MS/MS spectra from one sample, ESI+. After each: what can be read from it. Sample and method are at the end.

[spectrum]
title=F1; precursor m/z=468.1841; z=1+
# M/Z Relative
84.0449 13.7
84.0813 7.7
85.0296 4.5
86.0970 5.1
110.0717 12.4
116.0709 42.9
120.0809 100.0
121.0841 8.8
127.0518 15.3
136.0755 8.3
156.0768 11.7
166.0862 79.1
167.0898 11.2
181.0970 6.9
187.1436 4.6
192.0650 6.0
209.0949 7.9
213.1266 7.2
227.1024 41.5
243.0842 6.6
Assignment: Fragments with one fitting formula: 156.0768 C6H10N3O2+, 120.0809 C8H10N+, 116.0709 C5H10NO2+, 86.0970 C5H12N+, 84.0813 C5H10N+, 84.0449 C4H6NO+. No formula scored well. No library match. tR 35 s.

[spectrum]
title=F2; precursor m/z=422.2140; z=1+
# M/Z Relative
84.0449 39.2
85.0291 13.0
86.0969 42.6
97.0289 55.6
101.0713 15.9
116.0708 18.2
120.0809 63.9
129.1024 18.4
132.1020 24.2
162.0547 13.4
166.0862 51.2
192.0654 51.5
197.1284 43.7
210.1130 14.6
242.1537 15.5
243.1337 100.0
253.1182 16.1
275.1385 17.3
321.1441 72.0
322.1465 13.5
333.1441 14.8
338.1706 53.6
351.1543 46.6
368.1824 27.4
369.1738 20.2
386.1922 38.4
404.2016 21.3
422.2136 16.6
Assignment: Losses from the precursor: 2 H2O to 386.1922, 3 H2O to 368.1824. Fragments with one fitting formula: 120.0809 C8H10N+, 116.0708 C5H10NO2+, 101.0713 C4H9N2O+, 97.0289 C5H5O2+, 86.0969 C5H12N+, 85.0291 C4H5O2+, 84.0449 C4H6NO+. Formula candidates: C17H32N3O9+, score 0.31. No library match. tR 37 s.

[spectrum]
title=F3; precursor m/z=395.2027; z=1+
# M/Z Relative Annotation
84.0457 18.1
84.0813 18.8 C5H10N+
85.0290 15.9 C4H5O2+
86.0969 34.0 C5H12N+
97.0298 10.1
99.0454 9.6
110.0728 12.7
116.0710 19.1 C5H10NO2+
120.0810 79.9 C8H10N+
121.0844 19.1
127.0394 17.0 C6H7O3+
129.1024 24.3 C6H13N2O+
132.1034 12.2
136.0408 9.4
136.0756 27.3 C8H10NO+
166.0861 54.2 C9H12NO2+
167.0914 10.0
184.0627 9.1
215.1425 13.3 C15H19O+
227.1061 13.8
233.1492 15.1 C10H21N2O4+
235.1112 9.0
249.0887 12.6
311.1596 100.0 C15H23N2O5+ (CH8O4 lost)
312.1630 19.3
341.1708 17.1 C16H25N2O6+ (3 H2O lost)
359.1866 11.6
377.1984 10.4
Assignment: Tentative composition C16H31N2O9+. Estimated probability 0.74. tR 38 s.

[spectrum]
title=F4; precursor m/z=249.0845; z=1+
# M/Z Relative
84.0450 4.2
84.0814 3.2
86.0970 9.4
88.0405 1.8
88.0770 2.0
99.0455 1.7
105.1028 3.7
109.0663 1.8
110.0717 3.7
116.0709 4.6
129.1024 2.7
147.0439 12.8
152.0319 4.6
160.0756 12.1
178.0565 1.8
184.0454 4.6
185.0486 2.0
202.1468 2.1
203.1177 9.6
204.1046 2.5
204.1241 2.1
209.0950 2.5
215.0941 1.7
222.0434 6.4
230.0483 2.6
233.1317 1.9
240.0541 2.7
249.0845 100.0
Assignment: Tentative composition C10H14N2NaO4+. tR 38 s.

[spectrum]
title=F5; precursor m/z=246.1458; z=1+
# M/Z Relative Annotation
84.0450 9.9 C4H6NO+
86.0970 89.8 C5H12N+
87.0558 47.3 C3H7N2O+
88.0398 28.0 C3H6NO2+
98.0241 9.8 C4H4NO2+
110.0239 23.6 C5H4NO2+
113.1076 10.5 C6H13N2+
118.0865 9.3 C5H12NO2+
132.1019 65.5 C6H14NO2+
141.1022 67.1 C7H13N2O+
155.1175 10.7 C8H15N2O+ (C2H5NO3 lost)
160.0755 7.3
166.0862 100.0 C9H12NO2+ (CH8N2O2 lost)
167.0900 10.1
169.0975 7.9 C8H13N2O2+ (C2H7NO2 lost)
183.1127 24.9 C9H15N2O2+ (CH5NO2 lost)
184.0426 11.3
184.0993 8.4
187.1078 68.0 C8H15N2O3+ (C2H5NO lost)
200.1406 22.3 C9H18N3O2+ (CH2O2 lost)
201.1051 7.3
201.1231 53.1 C9H17N2O3+ (CH3NO lost)
211.1109 7.5
212.0916 95.5
213.0950 10.7
215.0889 46.3
229.1182 42.7 C10H17N2O4+ (NH3 lost)
230.0478 11.5
Assignment: [M+H]+ of C10H19N3O4; a weak lead is Asn-Leu, CC(C)CC(NC(=O)C(N)CC(N)=O)C(=O)O or something close to it. Class: Carboxylic acids and derivatives. Estimated probability 0.52. tR 39 s.
Ranked candidates for C10H19N3O4 [M+H]+: Asn-Leu, CC(C)CC(NC(=O)C(N)CC(N)=O)C(=O)O 0.40; Asparaginyl-Isoleucine, CCC(C)C(NC(=O)C(N)CC(N)=O)C(=O)O 0.05; none of these 0.55

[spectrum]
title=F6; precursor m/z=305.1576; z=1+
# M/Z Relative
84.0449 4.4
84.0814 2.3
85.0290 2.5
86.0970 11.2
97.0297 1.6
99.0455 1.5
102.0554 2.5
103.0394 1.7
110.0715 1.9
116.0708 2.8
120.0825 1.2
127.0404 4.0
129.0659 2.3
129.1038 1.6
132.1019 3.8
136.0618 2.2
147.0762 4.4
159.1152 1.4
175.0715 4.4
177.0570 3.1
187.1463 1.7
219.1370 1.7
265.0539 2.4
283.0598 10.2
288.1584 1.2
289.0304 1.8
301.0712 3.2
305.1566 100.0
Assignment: Fragments with one fitting formula: 147.0762 C5H11N2O3+, 129.0659 C5H9N2O2+, 116.0708 C5H10NO2+, 103.0394 C4H7O3+, 102.0554 C4H8NO2+, 86.0970 C5H12N+, 85.0290 C4H5O2+, 84.0814 C5H10N+, 84.0449 C4H6NO+. No formula scored well. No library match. tR 40 s.

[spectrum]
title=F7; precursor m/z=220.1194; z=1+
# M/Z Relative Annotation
82.0665 8.1
85.0654 9.5 C5H9O+
86.0969 27.4 C5H12N+
90.0555 100.0 C3H8NO2+
94.0657 11.0 C6H8N+
95.0608 29.5
98.0241 9.4 C4H4NO2+
101.0601 16.4 C5H9O2+
103.0757 9.1 C5H11O2+ (piece *C(O)C(C)(C)CO)
111.0442 13.5 C6H7O2+
116.0345 19.2 C4H6NO3+ (piece *C(=O)NCCC(=O)O)
124.0758 14.8 C7H10NO+ (C2H8O4 lost)
129.0547 9.6 C6H9O3+ (C3H9NO2 lost)
130.0653 15.3 C9H8N+ (H10O5 lost)
132.0442 7.6 C8H6NO+ (CH12O4 lost)
132.1020 32.6 C6H14NO2+ (C3H4O3 lost)
158.0601 31.4
173.1283 15.0
175.0866 92.8
176.0916 7.2
176.1082 22.5
176.1205 41.1
177.1219 7.2
184.0968 29.9 C9H14NO3+ (2 H2O lost)
185.0833 8.7
202.1081 38.0 C9H16NO4+ (H2O lost)
203.0937 8.1
220.1173 44.2 C9H18NO5+ (precursor)
Assignment: [M+H]+ of C9H17NO5, probably pantothenic acid, CC(C)(CO)C(O)C(=O)NCCC(=O)O. Estimated probability 0.87. tR 41 s.
Ranked candidates for C9H17NO5 [M+H]+: pantothenic acid, CC(C)(CO)C(O)C(=O)NCCC(=O)O 0.87; none of these 0.13

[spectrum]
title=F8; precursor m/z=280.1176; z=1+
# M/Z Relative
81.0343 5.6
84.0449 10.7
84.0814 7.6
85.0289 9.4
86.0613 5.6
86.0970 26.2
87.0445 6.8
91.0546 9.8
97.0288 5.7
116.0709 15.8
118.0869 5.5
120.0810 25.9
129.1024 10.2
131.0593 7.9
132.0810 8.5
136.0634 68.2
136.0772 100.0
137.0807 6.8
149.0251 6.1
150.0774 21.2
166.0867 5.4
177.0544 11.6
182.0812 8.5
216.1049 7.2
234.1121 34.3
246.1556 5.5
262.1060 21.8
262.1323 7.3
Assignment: Tentative composition C14H18NO5+. tR 42 s.

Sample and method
Source given for the study: environmental samples
Mass spectrometer: Q-Exactive
Preparation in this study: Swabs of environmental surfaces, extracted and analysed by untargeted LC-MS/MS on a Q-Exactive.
Material: environmental swab
Setting: human habitat
Project: MS Human Habitat Group 2
